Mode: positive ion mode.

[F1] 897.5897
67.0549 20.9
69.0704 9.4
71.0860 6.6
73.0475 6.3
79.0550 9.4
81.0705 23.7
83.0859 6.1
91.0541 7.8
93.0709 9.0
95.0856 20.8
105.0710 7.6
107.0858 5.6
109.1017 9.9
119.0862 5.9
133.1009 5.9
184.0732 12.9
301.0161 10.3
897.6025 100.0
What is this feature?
Low-mass fragments fit 133.1009 C10H13+, 119.0862 C9H11+, 109.1017 C8H13+, 107.0858 C8H11+, 95.0856 C7H11+, 91.0541 C7H7+, 83.0859 C6H11+, 81.0705 C6H9+, 79.0550 C6H7+, 71.0860 C5H11+, 69.0704 C5H9+, 67.0549 C5H7+. Commonly read as 91.0541 (benzyl or tropylium), though other structures fit. No confident formula. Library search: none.

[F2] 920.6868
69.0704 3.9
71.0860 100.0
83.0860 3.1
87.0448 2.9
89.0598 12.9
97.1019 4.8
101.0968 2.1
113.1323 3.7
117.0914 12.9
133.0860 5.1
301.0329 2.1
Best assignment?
Low-mass fragments fit 133.0860 C6H13O3+, 117.0914 C6H13O2+, 89.0598 C4H9O2+, 71.0860 C5H11+. No confident formula. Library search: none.

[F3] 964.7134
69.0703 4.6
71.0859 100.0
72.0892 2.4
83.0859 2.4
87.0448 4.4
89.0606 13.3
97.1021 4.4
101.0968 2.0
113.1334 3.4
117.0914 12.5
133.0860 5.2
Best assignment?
Low-mass fragments fit 133.0860 C6H13O3+, 117.0914 C6H13O2+, 71.0859 C5H11+. No confident formula. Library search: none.

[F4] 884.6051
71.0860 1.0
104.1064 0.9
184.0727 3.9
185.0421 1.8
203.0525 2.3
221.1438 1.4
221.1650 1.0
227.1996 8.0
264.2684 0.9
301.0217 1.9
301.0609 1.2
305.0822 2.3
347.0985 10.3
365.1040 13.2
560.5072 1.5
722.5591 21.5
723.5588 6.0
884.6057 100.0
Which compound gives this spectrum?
Likely the lipid Hex2Cer 34:1;O2 (C46H87NO13, [M+Na]+). (p = 0.88).
Assigned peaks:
  71.0860 = C5H11+
  104.1064 = C5H14NO+
  185.0421 = C6H10NaO5+
  203.0525 = C6H12NaO6+
  264.2684 = C18H34N+
  305.0822 = C19H13O4+
  347.0985 = C14H19O10+
  722.5591 = C42H76NO8+
  884.6057 = C46H87NNaO13+ (precursor)

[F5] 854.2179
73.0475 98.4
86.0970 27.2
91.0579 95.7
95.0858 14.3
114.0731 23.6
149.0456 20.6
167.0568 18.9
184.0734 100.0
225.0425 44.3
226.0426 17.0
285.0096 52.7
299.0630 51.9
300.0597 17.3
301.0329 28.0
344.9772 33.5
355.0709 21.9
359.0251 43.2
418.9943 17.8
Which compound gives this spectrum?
Low-mass fragments fit 95.0858 C7H11+, 86.0970 C5H12N+. No confident formula. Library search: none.

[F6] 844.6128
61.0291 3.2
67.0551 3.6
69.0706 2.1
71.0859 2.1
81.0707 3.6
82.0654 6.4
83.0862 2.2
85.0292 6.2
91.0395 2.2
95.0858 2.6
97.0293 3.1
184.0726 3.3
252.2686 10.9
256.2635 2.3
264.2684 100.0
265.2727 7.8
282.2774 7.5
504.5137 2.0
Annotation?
A weak lead: Hex2Cer 34:1;O2, C46H87NO13, [M+H-H2O]+. (p = 0.54).
Assigned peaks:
  82.0654 = C5H8N+
  85.0292 = C4H5O2+
  252.2686 = C17H34N+
  264.2684 = C18H34N+

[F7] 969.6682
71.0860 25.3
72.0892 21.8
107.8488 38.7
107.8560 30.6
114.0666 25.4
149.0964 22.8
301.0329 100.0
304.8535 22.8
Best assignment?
Low-mass fragments fit 149.0964 C10H13O+, 71.0860 C5H11+. No confident formula. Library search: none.

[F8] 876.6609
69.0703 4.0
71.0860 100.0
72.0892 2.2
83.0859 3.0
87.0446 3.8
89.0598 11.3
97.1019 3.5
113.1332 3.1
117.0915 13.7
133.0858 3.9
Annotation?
Ion formula probably C44H94NO15+. (p = 0.60).
Assigned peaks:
  71.0860 = C5H11+
  89.0598 = C4H9O2+
  117.0915 = C6H13O2+

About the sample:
Source given for the study: Rattus norvegicus
Instrument: Thermo Q Exactive HF-X Orbitrap
Sample: method: positive ion mode, reversed phase HSS T3; chromatography: Reversed phase; ACQUITY UPLC HSS T3 (100 x 2.1mm,1.8um); material: Rat H9C2 cell line
Study: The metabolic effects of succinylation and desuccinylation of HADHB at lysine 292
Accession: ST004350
